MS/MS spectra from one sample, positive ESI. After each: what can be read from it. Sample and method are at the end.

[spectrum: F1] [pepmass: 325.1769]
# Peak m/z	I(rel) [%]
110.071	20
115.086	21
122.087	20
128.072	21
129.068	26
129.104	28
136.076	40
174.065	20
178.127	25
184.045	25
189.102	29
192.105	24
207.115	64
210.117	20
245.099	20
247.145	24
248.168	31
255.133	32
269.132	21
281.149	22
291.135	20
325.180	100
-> Ion formula probably C16H25N2O5+. A better scan would help confirm this. Confidence 0.77. Eluted at 2.4 min.
Peak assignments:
  291.135 C15H19N2O4+ loss of CH6O
  281.149 C14H21N2O4+ loss of C2H4O
  255.133 C12H19N2O4+ loss of C4H6O
  247.145 C14H19N2O2+ loss of C2H6O3
  189.102 C11H13N2O+ loss of C5H12O4
  136.076 C8H10NO+ loss of C8H15NO4
  129.068 C10H9+ loss of C6H16N2O5
  128.072 C6H10NO2+ loss of C10H15NO3
  115.086 C5H11N2O+

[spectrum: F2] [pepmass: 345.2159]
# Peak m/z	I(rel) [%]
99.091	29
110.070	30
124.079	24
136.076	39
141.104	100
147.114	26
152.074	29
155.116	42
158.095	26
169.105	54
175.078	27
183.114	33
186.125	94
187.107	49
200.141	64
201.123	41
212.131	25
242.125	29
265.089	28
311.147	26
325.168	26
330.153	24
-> C15H29N4O5+; most likely C15H28N4O5 as [M+H]+. No structure assigned. A better scan would help confirm this. Confidence 0.86. Eluted at 2.5 min.
Peak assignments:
  201.123 C9H17N2O3+ loss of C6H12N2O2
  187.107 C8H15N2O3+ loss of C7H14N2O2
  186.125 C8H16N3O2+ loss of C7H13NO3
  183.114 C9H15N2O2+ loss of C6H14N2O3
  155.116 C8H15N2O+ loss of C7H14N2O4
  147.114 C6H15N2O2+ loss of C9H14N2O3
  141.104 C7H13N2O+
  136.076 C8H10NO+
  110.070 C5H8N3+
  99.091 C5H11N2+

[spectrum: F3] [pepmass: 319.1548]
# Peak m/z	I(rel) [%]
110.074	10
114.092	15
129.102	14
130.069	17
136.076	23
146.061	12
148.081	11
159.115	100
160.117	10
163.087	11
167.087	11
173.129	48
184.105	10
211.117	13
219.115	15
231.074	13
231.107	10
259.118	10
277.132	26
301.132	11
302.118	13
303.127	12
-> Ion formula probably C14H19N6O3+. A better scan would help confirm this. Confidence 0.65. Eluted at 2.5 min.
Peak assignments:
  277.132 C13H17N4O3+ loss of CH2N2
  259.118 C13H15N4O2+ loss of CH4N2O
  231.074 C12H11N2O3+ loss of C2H8N4
  219.115 C12H15N2O2+ loss of C2H4N4O
  211.117 C9H15N4O2+ loss of C5H4N2O
  163.087 C9H11N2O+ loss of C5H8N4O2
  146.061 C9H8NO+ loss of C5H11N5O2
  136.076 C8H10NO+ loss of C6H9N5O2
  129.102 C6H13N2O+ loss of C8H6N4O2
  114.092 C6H12NO+

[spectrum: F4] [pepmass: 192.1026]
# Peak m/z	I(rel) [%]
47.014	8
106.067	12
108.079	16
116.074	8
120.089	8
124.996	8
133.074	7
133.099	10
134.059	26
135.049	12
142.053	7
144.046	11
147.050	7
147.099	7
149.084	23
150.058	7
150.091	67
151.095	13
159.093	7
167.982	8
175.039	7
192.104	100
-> Ion formula probably C11H14NO2+. Confidence 0.82. Eluted at 2.6 min.
Peak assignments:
  192.104 precursor
  150.091 C9H12NO+ loss of C2H2O
  144.046 C9H6NO+ loss of C2H8O
  134.059 C8H8NO+ loss of C3H6O
  108.079 C7H10N+ loss of C4H4O2
  47.014 CH3O2+ loss of C10H11N

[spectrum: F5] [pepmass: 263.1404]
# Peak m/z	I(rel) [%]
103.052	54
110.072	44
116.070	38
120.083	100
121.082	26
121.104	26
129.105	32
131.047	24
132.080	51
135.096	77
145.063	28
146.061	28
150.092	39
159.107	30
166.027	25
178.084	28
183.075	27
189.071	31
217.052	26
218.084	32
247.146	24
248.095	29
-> Mass differences fit C2H7N to 218.084. Fragments with one fitting formula: 116.070 C5H10NO2+. Eluted at 2.6 min.

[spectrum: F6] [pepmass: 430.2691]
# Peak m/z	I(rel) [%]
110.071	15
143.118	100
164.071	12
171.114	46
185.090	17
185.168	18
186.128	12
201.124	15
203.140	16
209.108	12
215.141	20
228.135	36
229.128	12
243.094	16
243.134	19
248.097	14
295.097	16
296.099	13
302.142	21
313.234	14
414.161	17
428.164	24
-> Tentative formulas, best first: C24H36N3O4+ 0.10. Eluted at 2.7 min.

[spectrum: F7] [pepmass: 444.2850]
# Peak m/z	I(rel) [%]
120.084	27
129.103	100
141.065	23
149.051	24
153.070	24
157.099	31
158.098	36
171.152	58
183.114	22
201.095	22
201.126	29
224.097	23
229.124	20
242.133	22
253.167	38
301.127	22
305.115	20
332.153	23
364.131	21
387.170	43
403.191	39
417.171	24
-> C20H38N5O6+; most likely C20H37N5O6 as [M+H]+. No structure assigned. A better scan would help confirm this. Confidence 0.74. Eluted at 2.7 min.
Structure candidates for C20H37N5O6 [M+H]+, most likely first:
  CC(NC(=O)C(NC(=O)C(N)C(C)C)C(C)C)C(=O)NCC(=O)NC(C(=O)O)C(C)C (in silico) 0.14
  something else 0.86
Peak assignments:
  332.153 C12H22N5O6+ loss of C8H16
  242.133 C7H20N3O6+
  229.124 C15H17O2+
  224.097 C5H14N5O5+
  201.126 C14H17O+
  183.114 C9H15N2O2+
  158.098 C11H12N+
  157.099 C7H13N2O2+
  153.070 C12H9+
  141.065 C6H9N2O2+
  129.103 C6H13N2O+

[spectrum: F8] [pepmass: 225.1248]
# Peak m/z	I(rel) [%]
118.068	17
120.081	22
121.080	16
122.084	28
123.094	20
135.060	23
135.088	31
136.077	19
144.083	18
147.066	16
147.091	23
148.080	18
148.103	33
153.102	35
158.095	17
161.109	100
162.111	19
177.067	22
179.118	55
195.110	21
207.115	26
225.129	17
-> Ion formula probably C11H17N2O3+. Confidence 0.68. Eluted at 2.7 min.
Peak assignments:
  207.115 C11H15N2O2+ loss of H2O
  179.118 C10H15N2O+ loss of CH2O2
  177.067 C9H9N2O2+ loss of C2H8O
  161.109 C10H13N2+ loss of CH2O2 + H2O
  153.102 C8H13N2O+ loss of C3H4O2
  147.091 C9H11N2+ loss of C2H6O3
  144.083 C10H10N+ loss of CH7NO3
  136.077 C8H10NO+ loss of C3H7NO2
  120.081 C8H10N+ loss of C3H7NO3

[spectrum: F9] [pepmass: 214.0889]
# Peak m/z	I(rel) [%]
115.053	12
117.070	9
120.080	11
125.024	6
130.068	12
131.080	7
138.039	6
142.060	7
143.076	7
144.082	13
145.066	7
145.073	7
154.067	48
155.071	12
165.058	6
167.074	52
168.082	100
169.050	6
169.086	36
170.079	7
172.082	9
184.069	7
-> C13H12NO2+; most likely C13H11NO2 as [M+H]+. No structure assigned. A better scan would help confirm this. Confidence 0.77. Eluted at 2.8 min.
Peak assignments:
  168.082 C12H10N+ loss of CH2O2
  154.067 C11H8N+ loss of C2H4O2
  145.066 C10H9O+ loss of C3H3NO
  144.082 C10H10N+ loss of C3H2O2
  117.070 C9H9+ loss of C4H3NO2
  115.053 C9H7+ loss of C4H5NO2

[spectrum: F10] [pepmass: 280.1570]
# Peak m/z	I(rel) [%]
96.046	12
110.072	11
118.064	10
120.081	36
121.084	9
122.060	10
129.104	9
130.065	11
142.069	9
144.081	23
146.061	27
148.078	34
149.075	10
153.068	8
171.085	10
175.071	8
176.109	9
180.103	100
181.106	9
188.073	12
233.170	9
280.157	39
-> Ion formula probably C15H22NO4+. A better scan would help confirm this. Confidence 0.83. Eluted at 2.8 min.
Peak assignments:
  280.157 precursor
  180.103 C10H14NO2+ loss of C5H8O2
  153.068 C12H9+ loss of C3H13NO4
  148.078 C9H10NO+ loss of C6H12O3
  146.061 C9H8NO+ loss of C6H14O3
  144.081 C10H10N+ loss of C5H12O4
  130.065 C9H8N+ loss of C6H14O4
  122.060 C7H8NO+ loss of C8H14O3
  120.081 C8H10N+ loss of C7H12O4
  118.064 C8H8N+ loss of C7H14O4
  96.046 C5H6NO+ loss of C10H16O3

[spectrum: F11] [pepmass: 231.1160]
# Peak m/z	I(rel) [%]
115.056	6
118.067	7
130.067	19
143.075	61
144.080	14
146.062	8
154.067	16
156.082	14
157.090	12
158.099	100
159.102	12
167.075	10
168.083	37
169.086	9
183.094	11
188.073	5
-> The ion is C13H15N2O2+. Much of the strong signal is not assigned to this ion. Eluted at 2.8 min.

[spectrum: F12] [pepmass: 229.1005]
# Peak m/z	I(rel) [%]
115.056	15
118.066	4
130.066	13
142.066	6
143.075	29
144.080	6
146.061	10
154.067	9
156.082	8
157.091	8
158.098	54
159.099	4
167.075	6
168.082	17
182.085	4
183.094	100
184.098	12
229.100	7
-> Tentative formulas, best first: C10H17N2O2S+ 0.65. The first would be C10H16N2O2S as [M+H]+. Under C10H17N2O2S+: main product ions: 183.094 C9H15N2S+, 158.098 C8H16NS+, 154.067 C8H12NS+, 146.061 C9H8NO+, 142.066 C10H8N+, 130.066 C9H8N+, 118.066 C8H8N+, 115.056 C6H11S+. Mass differences fit CH2O2 to 183.094. Eluted at 2.9 min.

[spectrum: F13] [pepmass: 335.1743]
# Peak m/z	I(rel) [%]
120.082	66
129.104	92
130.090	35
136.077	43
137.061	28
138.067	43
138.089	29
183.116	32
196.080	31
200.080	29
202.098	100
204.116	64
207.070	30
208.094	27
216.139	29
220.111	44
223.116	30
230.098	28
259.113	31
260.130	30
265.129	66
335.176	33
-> Fragments with one fitting formula: 129.104 C6H13N2O+. Eluted at 2.9 min.

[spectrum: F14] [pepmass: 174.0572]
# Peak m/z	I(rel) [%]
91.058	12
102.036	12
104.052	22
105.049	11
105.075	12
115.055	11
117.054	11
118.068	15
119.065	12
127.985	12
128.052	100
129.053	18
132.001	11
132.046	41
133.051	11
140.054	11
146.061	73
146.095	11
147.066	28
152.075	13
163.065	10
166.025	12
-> Ion formula probably C7H12NO2S+. This ion alone may not settle the call. Eluted at 3.0 min.

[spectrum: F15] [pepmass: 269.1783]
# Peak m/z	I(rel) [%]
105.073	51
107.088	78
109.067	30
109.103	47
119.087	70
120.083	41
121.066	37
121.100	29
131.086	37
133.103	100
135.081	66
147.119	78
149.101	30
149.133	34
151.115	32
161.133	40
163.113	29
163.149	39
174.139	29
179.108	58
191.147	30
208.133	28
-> Fragments with one fitting formula: 163.149 C12H19+, 149.133 C11H17+, 109.103 C8H13+. Eluted at 3.0 min.

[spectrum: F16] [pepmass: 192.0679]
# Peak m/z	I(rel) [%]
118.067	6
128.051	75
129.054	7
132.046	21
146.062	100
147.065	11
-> Tentatively N-acetyl-dl-methionine, CSCCC(NC(C)=O)C(=O)O (C7H13NO3S, [M+H]+). Likely class: Carboxylic acids and derivatives. Confidence 0.52. Eluted at 3.0 min.
Structure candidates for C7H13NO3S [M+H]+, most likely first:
  N-acetyl-dl-methionine, CSCCC(NC(C)=O)C(=O)O 0.52
  CC(=O)CNC(CCS)C(=O)O 0.05
  something else 0.43
Peak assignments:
  146.062 C6H12NOS+ loss of CH2O2
  132.046 C5H10NOS+ loss of C2H4O2
  128.051 C6H10NS+ loss of CH2O2 + H2O

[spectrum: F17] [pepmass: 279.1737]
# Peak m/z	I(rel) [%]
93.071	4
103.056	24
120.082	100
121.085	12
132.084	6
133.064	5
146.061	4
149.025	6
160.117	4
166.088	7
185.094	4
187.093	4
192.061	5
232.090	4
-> C15H23N2O3+; most likely C15H22N2O3 as [M+H]+. No structure assigned. Likely class: Carboxylic acids and derivatives. A better scan would help confirm this. Confidence 0.89. Eluted at 3.0 min.
Peak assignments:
  166.088 C9H12NO2+ loss of C6H11NO
  146.061 C9H8NO+ loss of C6H15NO2
  133.064 C9H9O+ loss of C6H14N2O2
  120.082 C8H10N+ loss of C7H13NO3
  93.071 C7H9+ loss of C8H14N2O3

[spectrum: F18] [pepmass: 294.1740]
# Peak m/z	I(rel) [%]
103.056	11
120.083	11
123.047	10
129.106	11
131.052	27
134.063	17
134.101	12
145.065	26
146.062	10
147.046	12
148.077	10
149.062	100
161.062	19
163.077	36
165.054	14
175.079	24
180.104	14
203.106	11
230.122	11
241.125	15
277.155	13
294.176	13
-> Tentative formulas, best first: C13H28NO4S+ 0.27. Eluted at 3.0 min.

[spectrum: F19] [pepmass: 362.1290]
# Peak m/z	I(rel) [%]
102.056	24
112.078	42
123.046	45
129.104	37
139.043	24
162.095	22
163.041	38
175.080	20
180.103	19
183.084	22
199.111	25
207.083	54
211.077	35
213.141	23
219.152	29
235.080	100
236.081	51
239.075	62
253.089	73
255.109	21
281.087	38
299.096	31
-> Tentative formulas, best first: C16H20N5O3S+ 0.11. Fragments with one fitting formula: 129.104 C6H13N2O+, 112.078 C6H10NO+, 102.056 C4H8NO2+. Eluted at 3.1 min.

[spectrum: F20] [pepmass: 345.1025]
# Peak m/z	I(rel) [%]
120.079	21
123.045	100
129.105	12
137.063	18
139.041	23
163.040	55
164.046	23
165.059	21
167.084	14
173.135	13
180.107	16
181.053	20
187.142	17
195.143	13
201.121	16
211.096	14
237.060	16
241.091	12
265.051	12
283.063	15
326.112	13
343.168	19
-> No annotation. Eluted at 3.1 min.

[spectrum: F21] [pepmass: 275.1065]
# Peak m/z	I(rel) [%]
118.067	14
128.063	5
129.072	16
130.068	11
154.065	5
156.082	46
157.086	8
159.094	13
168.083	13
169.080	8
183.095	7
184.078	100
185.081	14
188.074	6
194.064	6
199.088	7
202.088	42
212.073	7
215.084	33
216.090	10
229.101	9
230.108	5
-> Tentative formulas, best first: C11H19N2O4S+ 0.68. The first would be C11H18N2O4S as [M+H]+. Under C11H19N2O4S+: fragment formulas: 229.101 C10H17N2O2S+, 215.084 C9H15N2O2S+, 212.073 C10H14NO2S+, 202.088 C9H16NO2S+, 199.088 C9H15N2OS+, 194.064 C10H12NOS+, 188.074 C8H14NO2S+, 184.078 C9H14NOS+, 183.095 C9H15N2S+, 169.080 C8H13N2S+, 168.083 C9H14NS+, 159.094 C7H15N2S+, 156.082 C8H14NS+, 130.068 C6H12NS+. Mass differences fit C2H4O2 to 215.084. Eluted at 3.2 min.

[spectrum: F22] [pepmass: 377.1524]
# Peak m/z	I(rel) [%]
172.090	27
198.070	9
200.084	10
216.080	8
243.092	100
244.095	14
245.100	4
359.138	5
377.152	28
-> Tentative formulas, best first: C19H25N2O4S+ 0.60. The first would be C19H24N2O4S as [M+H]+. Under C19H25N2O4S+: assigned ions: 243.092 C17H11N2+, 216.080 C16H10N+. Eluted at 3.2 min.

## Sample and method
Sample origin: Homo sapiens
MS platform: maXis
Study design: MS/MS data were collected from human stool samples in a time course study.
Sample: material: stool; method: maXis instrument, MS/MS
Data set: Human Stool Study from Human Stool
Keywords: Human, Time Course, Stool
